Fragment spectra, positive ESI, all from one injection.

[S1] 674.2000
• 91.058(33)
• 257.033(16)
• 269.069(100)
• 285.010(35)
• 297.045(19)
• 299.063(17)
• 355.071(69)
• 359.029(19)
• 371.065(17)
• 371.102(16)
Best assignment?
No formula scored well. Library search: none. Eluted at 707 s.

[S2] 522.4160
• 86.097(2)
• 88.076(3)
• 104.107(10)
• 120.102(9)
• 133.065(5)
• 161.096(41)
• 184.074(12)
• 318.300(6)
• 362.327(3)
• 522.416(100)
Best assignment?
By mass alone: 120.102 C5H14NO2+, 104.107 C5H14NO+, 88.076 C4H10NO+, 86.097 C5H12N+. Commonly read as 104.107 (choline), though other structures fit. No formula scored well. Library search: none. Eluted at 620 s.

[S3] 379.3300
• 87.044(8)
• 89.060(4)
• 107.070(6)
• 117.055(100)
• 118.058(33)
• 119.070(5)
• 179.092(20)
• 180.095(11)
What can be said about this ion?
By mass alone: 117.055 C5H9O3+, 107.070 C4H11O3+, 87.044 C4H7O2+. No formula scored well. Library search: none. Eluted at 682 s.

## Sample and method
Source given for the study: environmental samples
Acquired on: Q Exactive
Material: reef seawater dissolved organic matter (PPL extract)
Extract: solid-phase extraction (PPL)
Setting: coral reef, Moorea
Dataset: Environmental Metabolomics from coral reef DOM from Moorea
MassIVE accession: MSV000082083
